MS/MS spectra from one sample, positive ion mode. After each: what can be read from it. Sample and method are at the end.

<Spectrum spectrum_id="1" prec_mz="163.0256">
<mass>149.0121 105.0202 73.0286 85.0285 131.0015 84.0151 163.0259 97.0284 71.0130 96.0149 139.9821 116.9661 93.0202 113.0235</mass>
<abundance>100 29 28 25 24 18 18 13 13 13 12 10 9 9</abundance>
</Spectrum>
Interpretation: Small ions: 113.0235 C5H5O3+, 97.0284 C5H5O2+, 85.0285 C4H5O2+, 73.0286 C3H5O2+, 71.0130 C3H3O2+. Retention 2.0 min.

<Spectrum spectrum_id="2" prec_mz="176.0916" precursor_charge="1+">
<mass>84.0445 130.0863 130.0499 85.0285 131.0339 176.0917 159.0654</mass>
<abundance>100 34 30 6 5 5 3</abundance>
<label>"C4H6NO+ loss of C3H8O3" "C6H12NO2+ loss of CH2O2" "C5H8NO3+ loss of C2H6O" "C4H5O2+ loss of C3H9NO2" "C5H7O4+ loss of C2H7N" "precursor" ""</label>
</Spectrum>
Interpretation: [M+H]+ of C7H13NO4, probably Poly(gamma-ethyl L-glutamate), CCOC(=O)CCC(N)C(=O)O. Likely class: Carboxylic acids and derivatives. (p = 0.77). Retention 1.9 min.
Chance of each structure for C7H13NO4 [M+H]+: Poly(gamma-ethyl L-glutamate), CCOC(=O)CCC(N)C(=O)O: 0.77; not listed: 0.23

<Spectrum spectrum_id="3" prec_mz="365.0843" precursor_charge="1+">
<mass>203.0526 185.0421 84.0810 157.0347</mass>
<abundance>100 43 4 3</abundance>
<label>"C6H12NaO6+" "C6H10NaO5+" "" ""</label>
</Spectrum>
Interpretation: Tentatively Caffeic acid hexoside, O=C(C=Cc1ccc(O)c(O)c1)OC1OC(CO)C(O)C(O)C1O or a related isomer (C15H18O9, [M+Na]+). (p = 0.56). Retention 1.9 min.
Chance of each structure for C15H18O9 [M+Na]+: Caffeic acid hexoside, O=C(C=Cc1ccc(O)c(O)c1)OC1OC(CO)C(O)C(O)C1O: 0.09; O=CC(OC(=O)C=Cc1ccc(O)c(O)c1)C(O)C(O)C(O)CO: 0.04; not listed: 0.87

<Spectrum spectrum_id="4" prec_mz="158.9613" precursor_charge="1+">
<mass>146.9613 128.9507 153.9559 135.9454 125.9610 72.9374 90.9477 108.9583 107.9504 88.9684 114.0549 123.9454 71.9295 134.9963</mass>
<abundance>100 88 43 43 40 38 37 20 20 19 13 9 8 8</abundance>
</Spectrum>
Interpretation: Reads as inorganic or metal-containing ion. (p = 0.80). Retention 2.3 min.

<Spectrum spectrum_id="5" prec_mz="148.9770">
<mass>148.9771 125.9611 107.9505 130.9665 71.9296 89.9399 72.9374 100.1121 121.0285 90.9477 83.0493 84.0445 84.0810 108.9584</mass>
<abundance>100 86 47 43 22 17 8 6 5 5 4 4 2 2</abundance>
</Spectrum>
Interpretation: Reads as iron adduct ion (FeC2H7NO3+). (p = 0.97). Retention 2.4 min.

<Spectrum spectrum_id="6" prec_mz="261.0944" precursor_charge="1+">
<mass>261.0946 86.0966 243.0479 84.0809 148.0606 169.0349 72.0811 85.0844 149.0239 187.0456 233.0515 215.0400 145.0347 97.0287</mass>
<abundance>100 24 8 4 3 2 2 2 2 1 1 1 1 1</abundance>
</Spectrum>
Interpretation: Small ions: 86.0966 C5H12N+, 84.0809 C5H10N+, 72.0811 C4H10N+. Retention 1.8 min.

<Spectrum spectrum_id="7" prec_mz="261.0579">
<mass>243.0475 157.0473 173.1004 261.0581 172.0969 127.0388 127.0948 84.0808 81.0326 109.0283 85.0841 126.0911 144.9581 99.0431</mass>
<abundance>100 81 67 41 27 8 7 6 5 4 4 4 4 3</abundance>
<label>"C8H12NaO7+ loss of H2O" "C5H10NaO4+" "" "precursor" "" "C6H7O3+" "" "" "C5H5O+" "C6H5O2+" "" "" "" ""</label>
</Spectrum>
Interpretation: Likely formula C8H14O8 ([M+Na]+, ion C8H14NaO8+). This scan alone may not settle the call. (p = 0.74). Retention 2.4 min.
Chance of each structure for C8H14O8 [M+Na]+: 3-Deoxy-manno-oct-2-ulosonic acid, O=C(O)C1(O)CC(O)C(O)C(C(O)CO)O1: 0.25; O=C(O)C1(O)CC(O)C(C(O)C(O)CO)O1: 0.05; CC(O)C(O)C(O)C(O)C(O)C(=O)C(=O)O (in silico): 0.03; not listed: 0.67

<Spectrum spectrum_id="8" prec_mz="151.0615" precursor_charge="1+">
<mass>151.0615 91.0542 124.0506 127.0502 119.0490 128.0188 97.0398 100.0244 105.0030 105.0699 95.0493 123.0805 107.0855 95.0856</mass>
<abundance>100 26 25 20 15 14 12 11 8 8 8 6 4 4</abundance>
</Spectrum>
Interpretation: Likely formula C6H6N4O ([M+H]+, ion C6H7N4O+). Retention 2.0 min.

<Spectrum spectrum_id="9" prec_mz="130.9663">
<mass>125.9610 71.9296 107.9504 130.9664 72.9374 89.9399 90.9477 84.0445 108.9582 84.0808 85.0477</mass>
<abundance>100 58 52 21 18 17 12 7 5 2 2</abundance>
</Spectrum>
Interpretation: Reads as inorganic or metal-containing ion. (p = 0.80). Retention 2.3 min.

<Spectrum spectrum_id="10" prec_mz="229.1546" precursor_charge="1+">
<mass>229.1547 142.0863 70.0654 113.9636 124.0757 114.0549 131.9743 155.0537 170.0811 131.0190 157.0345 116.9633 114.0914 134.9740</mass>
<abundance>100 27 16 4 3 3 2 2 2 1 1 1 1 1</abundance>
<label>"precursor" "C7H12NO2+ loss of C4H9NO" "C4H8N+" "" "C7H10NO+" "C5H8NO2+" "" "" "C8H12NO3+ loss of C3H9N" "" "" "" "" ""</label>
</Spectrum>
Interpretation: [M]+ of C11H21N2O3; best candidate, uncertain: Tmap, CC(C(=O)N1CCCC1C(=O)[O-])[N+](C)(C)C. Likely class: Carboxylic acids and derivatives. (p = 0.68). Retention 2.5 min.
Chance of each structure for C11H20N2O3 [M]+: Tmap, CC(C(=O)N1CCCC1C(=O)[O-])[N+](C)(C)C: 0.68; not listed: 0.32

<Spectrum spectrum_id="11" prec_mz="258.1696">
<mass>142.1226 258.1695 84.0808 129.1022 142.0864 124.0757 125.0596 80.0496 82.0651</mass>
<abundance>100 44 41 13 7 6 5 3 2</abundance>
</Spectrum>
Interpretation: Candidate ion formulas, none certain: C13H24NO4+ (88% of fragment height). If C13H24NO4+: main product ions: 142.1226 C8H16NO+, 142.0864 C7H12NO2+, 125.0596 C7H9O2+, 124.0757 C7H10NO+, 84.0808 C5H10N+. Retention 2.5 min.

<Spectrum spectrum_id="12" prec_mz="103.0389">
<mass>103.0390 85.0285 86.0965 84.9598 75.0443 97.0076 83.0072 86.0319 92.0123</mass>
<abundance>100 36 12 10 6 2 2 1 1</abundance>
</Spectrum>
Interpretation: Precursor loses H2O to 85.0285, CO to 75.0443. Small ions: 85.0285 C4H5O2+, 75.0443 C3H7O2+. Retention 1.6 min.

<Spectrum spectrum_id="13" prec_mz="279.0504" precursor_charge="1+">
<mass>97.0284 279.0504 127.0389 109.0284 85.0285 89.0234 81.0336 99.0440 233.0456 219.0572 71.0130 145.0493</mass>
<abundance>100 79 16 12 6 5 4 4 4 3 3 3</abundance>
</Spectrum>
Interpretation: Candidate ion formulas, none certain: C13H11O7+ (86% of fragment height). The first would be C13H10O7 as [M+H]+. If C13H11O7+: main product ions: 127.0389 C6H7O3+, 109.0284 C6H5O2+, 97.0284 C5H5O2+, 89.0234 C3H5O3+, 85.0285 C4H5O2+, 81.0336 C5H5O+. Retention 2.1 min.

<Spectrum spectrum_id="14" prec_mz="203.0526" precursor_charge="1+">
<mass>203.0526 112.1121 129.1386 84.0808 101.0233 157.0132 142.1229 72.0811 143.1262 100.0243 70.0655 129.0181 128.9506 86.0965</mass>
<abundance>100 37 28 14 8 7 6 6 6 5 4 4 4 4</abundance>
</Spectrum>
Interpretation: Unassigned. Retention 1.7 min.

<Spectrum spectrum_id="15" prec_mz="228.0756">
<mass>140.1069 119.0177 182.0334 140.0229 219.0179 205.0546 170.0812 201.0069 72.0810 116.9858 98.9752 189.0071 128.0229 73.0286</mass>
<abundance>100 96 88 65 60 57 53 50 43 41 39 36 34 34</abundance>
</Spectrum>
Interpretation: Reads as calcium adduct ion (CaC6H17N2O3Na+). (p = 0.52). Retention 1.9 min.

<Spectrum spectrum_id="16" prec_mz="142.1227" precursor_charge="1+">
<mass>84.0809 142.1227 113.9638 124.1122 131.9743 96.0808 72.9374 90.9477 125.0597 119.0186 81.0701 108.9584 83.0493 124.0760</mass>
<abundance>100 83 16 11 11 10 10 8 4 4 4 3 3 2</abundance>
<label>"C5H10N+ loss of C3H6O" "precursor" "" "C8H14N+ loss of H2O" "" "C6H10N+ loss of C2H6O" "" "" "" "" "" "" "" ""</label>
</Spectrum>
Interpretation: Likely formula C8H15NO ([M+H]+, ion C8H16NO+). (p = 0.72). Retention 1.8 min.
Chance of each structure for C8H15NO [M+H]+: Hygrine, CC(=O)CC1CCCN1C: 0.25; Pelletierine, CC(=O)CC1CCCCN1: 0.10; not listed: 0.65

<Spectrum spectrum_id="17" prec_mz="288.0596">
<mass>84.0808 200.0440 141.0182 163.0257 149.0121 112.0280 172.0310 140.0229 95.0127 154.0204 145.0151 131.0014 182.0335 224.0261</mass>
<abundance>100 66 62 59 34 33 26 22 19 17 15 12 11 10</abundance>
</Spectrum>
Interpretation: Precursor loses C6H8O6 to 112.0280. Small ions: 95.0127 C5H3O2+, 84.0808 C5H10N+. Retention 2.1 min.

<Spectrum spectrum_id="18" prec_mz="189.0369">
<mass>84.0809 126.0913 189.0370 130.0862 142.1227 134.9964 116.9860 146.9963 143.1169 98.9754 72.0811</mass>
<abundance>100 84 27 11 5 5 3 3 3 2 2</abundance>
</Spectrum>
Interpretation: Unknown. Retention 1.6 min.

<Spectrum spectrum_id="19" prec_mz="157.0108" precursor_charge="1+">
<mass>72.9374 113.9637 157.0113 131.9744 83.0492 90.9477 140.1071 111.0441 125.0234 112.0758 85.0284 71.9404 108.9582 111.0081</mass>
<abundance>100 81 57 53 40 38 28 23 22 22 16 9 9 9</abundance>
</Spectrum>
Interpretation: Reads as inorganic or metal-containing ion. (p = 0.80). Retention 2.5 min.

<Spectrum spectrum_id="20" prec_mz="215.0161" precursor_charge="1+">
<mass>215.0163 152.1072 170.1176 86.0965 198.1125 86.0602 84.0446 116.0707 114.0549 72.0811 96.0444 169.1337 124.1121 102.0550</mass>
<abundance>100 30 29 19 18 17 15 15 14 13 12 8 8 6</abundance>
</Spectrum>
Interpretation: Reads as inorganic or metal-containing ion. This scan alone may not settle the call. (p = 0.78). Retention 2.5 min.

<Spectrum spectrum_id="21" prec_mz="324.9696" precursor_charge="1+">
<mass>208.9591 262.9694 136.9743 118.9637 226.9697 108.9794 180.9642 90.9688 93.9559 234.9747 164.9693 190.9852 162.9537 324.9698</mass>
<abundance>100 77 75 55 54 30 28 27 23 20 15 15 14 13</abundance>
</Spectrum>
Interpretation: Reads as inorganic or metal-containing ion. (p = 0.80). Retention 2.5 min.

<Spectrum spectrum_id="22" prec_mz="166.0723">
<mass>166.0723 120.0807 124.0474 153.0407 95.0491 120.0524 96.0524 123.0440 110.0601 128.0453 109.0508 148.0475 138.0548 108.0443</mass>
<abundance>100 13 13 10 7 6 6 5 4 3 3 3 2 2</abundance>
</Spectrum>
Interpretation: Likely formula C6H7N5O ([M+H]+, ion C6H8N5O+). Retention 2.1 min.

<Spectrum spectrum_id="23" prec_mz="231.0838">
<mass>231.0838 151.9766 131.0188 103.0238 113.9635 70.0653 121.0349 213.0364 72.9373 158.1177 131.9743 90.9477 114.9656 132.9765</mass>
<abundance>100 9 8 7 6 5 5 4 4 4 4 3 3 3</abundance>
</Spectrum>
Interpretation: Small ions: 70.0653 C4H8N+. Retention 2.5 min.

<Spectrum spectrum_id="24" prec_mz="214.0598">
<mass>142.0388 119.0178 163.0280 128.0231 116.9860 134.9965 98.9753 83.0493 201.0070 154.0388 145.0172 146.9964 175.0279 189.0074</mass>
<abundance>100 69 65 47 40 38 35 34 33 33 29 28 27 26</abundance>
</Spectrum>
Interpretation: Precursor loses C2H4O2 to 154.0388. Small ions: 83.0493 C5H7O+. Retention 1.9 min.

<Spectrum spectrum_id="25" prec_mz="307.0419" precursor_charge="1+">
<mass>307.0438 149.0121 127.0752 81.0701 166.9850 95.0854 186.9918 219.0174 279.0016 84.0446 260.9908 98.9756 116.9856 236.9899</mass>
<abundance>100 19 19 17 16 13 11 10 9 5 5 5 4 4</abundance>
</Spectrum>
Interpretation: Small ions: 95.0854 C7H11+, 84.0446 C4H6NO+, 81.0701 C6H9+. Retention 2.0 min.

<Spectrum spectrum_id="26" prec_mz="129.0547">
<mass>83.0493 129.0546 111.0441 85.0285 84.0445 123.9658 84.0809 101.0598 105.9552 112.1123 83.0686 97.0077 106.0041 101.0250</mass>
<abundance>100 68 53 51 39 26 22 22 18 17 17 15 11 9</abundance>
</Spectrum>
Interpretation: Precursor loses H2O to 111.0441, CO to 101.0598, CH2O2 to 83.0493. Small ions: 111.0441 C6H7O2+, 101.0598 C5H9O2+, 85.0285 C4H5O2+, 84.0445 C4H6NO+, 83.0493 C5H7O+. Retention 1.8 min.

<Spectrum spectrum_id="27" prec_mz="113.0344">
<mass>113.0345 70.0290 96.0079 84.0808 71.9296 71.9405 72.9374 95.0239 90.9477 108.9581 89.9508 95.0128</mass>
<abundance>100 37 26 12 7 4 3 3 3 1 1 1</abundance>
<label>"precursor" "C3H4NO+ loss of HNCO" "C4H2NO2+ loss of NH3" "" "" "" "" "C4H3N2O+ loss of H2O" "" "" "" ""</label>
</Spectrum>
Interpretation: [M+H]+ of C4H4N2O2, probably Uracil, O=c1cc[nH]c(=O)[nH]1. This scan alone may not settle the call. (p = 0.80). Retention 2.1 min.
Chance of each structure for C4H4N2O2 [M+H]+: Uracil, O=c1cc[nH]c(=O)[nH]1: 0.80; not listed: 0.20

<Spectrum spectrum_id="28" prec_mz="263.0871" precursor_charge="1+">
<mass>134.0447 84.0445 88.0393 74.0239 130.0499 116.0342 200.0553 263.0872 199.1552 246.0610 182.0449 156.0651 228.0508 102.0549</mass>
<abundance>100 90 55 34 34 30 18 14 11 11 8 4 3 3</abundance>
<label>"C4H8NO4+" "C4H6NO+" "C3H6NO2+" "C2H4NO2+" "C5H8NO3+" "C4H6NO3+" "C8H10NO5+ loss of CH5NO2" "precursor" "" "C9H12NO7+ loss of NH3" "C8H8NO4+ loss of CH7NO3" "" "" ""</label>
</Spectrum>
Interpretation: [M+H]+ of C9H14N2O7; best candidate, uncertain: Glutamylaspartate, NC(CCC(=O)NC(CC(=O)O)C(=O)O)C(=O)O. Likely class: Carboxylic acids and derivatives. (p = 0.67). Retention 2.0 min.
Chance of each structure for C9H14N2O7 [M+H]+: Glutamylaspartate, NC(CCC(=O)NC(CC(=O)O)C(=O)O)C(=O)O: 0.67; not listed: 0.33

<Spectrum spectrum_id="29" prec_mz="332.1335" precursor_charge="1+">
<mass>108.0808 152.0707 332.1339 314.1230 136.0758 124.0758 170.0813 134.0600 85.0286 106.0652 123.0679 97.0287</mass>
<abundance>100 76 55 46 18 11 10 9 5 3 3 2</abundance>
<label>"C7H10N+" "C8H10NO2+" "precursor" "C14H20NO7+ loss of H2O" "C8H10NO+" "C7H10NO+" "C8H12NO3+" "C8H8NO+" "C4H5O2+" "" "" ""</label>
</Spectrum>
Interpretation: Tentatively Pyridoxine + O-Hex, Cc1ncc(COC2OC(CO)C(O)C(O)C2O)c(CO)c1O or a related isomer (C14H21NO8, [M+H]+). Likely class: Pyridines and derivatives. (p = 0.68). Retention 1.7 min.
Chance of each structure for C14H21NO8 [M+H]+: Pyridoxine + O-Hex, Cc1ncc(COC2OC(CO)C(O)C(O)C2O)c(CO)c1O: 0.24; Cc1ncc(COCC2OC(O)C(O)C(O)C2O)c(CO)c1O: 0.06; Cc1ncc(COC2(CO)OC(CO)C(O)C2O)c(CO)c1O: 0.04; not listed: 0.66

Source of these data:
Source: Solanum lycopersicum
MS platform: Q Exactive
Material: Roots
Method: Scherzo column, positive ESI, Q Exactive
Extract: methanol-water (1:1)
Data set: Tomato Endophyte Positive Mode
